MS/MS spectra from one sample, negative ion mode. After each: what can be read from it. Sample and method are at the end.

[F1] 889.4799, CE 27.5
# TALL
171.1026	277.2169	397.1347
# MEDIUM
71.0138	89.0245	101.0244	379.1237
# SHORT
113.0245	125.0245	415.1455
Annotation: Ion formula probably C44H73O18-. Confidence 0.64.
Peaks: 71.0138 C3H3O2-; 89.0245 C3H5O3-; 101.0244 C4H5O3-; 113.0245 C5H5O3-; 125.0245 C6H5O3-; 171.1026 C9H15O3-; 277.2169 C18H29O2-; 397.1347 C15H25O12-; 415.1455 C15H27O13-

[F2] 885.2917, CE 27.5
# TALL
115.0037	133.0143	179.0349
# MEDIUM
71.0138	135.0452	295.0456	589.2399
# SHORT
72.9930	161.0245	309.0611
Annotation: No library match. No formula scored well. Fragments with one fitting formula: 115.0037 C4H3O4-, 71.0138 C3H3O2-.

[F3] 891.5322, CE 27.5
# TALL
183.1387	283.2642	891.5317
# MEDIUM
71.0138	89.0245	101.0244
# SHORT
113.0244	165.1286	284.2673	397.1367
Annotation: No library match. No formula scored well. Fragments with one fitting formula: 165.1286 C11H17O-, 113.0244 C5H5O3-, 101.0244 C4H5O3-, 89.0245 C3H5O3-, 71.0138 C3H3O2-. Often a marker: 89.0245 (lactate); isomers are possible.

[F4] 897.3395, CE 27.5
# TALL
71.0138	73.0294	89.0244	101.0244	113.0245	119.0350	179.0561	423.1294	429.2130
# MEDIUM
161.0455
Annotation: Ion formula probably C42H57O21-. Confidence 0.83.
Peaks: 71.0138 C3H3O2-; 73.0294 C3H5O2-; 89.0244 C3H5O3-; 101.0244 C4H5O3-; 113.0245 C5H5O3-; 119.0350 C4H7O4-; 161.0455 C6H9O5-; 179.0561 C6H11O6-; 423.1294 C20H23O10-; 429.2130 C21H33O9-

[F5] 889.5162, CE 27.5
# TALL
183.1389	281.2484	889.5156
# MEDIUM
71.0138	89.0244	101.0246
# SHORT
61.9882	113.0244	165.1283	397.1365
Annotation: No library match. No formula scored well. Fragments with one fitting formula: 165.1283 C11H17O-, 113.0244 C5H5O3-, 101.0246 C4H5O3-, 89.0244 C3H5O3-, 71.0138 C3H3O2-. Often a marker: 89.0244 (lactate); isomers are possible.

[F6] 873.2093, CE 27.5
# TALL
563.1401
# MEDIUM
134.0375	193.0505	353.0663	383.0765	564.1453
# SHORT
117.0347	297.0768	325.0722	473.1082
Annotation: Ion formula probably C40H41O22-. Confidence 0.82.
Peaks: 117.0347 C8H5O-; 134.0375 C8H6O2-•; 193.0505 C10H9O4-; 297.0768 C17H13O5-; 325.0722 C18H13O6-; 353.0663 C19H13O7-; 563.1401 C26H27O14-

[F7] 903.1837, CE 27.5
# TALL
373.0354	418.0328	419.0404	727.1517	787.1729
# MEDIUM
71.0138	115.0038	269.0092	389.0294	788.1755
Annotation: Ion formula probably C40H39O24-. Confidence 0.81.
Peaks: 71.0138 C3H3O2-; 115.0038 C4H3O4-; 727.1517 C34H31O18- loss of C6H8O6; 787.1729 C36H35O20- loss of C4H4O4

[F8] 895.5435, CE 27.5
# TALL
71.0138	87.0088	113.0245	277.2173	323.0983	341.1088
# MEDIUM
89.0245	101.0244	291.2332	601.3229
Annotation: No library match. No formula scored well. Fragments with one fitting formula: 113.0245 C5H5O3-, 101.0244 C4H5O3-, 89.0245 C3H5O3-, 87.0088 C3H3O3-, 71.0138 C3H3O2-. Often a marker: 113.0245 (hexuronic acid or hexose fragment), 89.0245 (lactate); isomers are possible.

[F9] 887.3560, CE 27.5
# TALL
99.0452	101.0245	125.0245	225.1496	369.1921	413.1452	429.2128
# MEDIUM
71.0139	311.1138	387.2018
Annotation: Ion formula probably C41H59O21-. Confidence 0.65.
Peaks: 71.0139 C3H3O2-; 99.0452 C5H7O2-; 101.0245 C4H5O3-; 125.0245 C6H5O3-; 225.1496 C13H21O3-; 311.1138 C15H19O7-; 369.1921 C19H29O7-; 413.1452 C19H25O10-; 429.2128 C21H33O9-

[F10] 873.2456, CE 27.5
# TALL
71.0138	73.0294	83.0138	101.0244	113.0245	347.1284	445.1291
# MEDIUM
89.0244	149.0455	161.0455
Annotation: Ion formula probably C41H45O21-. Confidence 0.63.
Peaks: 71.0138 C3H3O2-; 73.0294 C3H5O2-; 83.0138 C4H3O2-; 89.0244 C3H5O3-; 101.0244 C4H5O3-; 113.0245 C5H5O3-; 149.0455 C5H9O5-; 161.0455 C6H9O5-; 347.1284 C22H19O4-; 445.1291 C26H21O7-

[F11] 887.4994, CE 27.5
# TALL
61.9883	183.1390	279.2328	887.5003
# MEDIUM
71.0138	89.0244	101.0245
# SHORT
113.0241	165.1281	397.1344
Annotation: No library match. No formula scored well. Fragments with one fitting formula: 101.0245 C4H5O3-, 89.0244 C3H5O3-, 71.0138 C3H3O2-.

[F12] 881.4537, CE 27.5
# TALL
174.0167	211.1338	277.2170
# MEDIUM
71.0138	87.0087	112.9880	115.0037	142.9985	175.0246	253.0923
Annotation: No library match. No formula scored well. Fragments with one fitting formula: 142.9985 C5H3O5-, 115.0037 C4H3O4-, 87.0087 C3H3O3-, 71.0138 C3H3O2-.

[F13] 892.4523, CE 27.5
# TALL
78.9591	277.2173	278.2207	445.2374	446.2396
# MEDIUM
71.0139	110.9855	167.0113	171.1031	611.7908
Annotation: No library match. No formula scored well. Fragments with one fitting formula: 171.1031 C9H15O3-, 71.0139 C3H3O2-.

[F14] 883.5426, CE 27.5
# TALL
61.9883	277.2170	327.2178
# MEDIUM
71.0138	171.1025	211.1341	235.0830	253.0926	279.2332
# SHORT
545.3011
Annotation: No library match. No formula scored well. Fragments with one fitting formula: 171.1025 C9H15O3-, 71.0138 C3H3O2-.

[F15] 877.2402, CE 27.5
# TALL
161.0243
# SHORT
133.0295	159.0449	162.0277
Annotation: Ion formula probably C40H45O22-. Confidence 0.71.
Peaks: 133.0295 C8H5O2-; 161.0243 C9H5O3-

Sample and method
Study organism: Ficus carica
Instrument: Q Exactive
Data set: Reference metabolome of Ficus carica, several tissues, redundant spectra removed
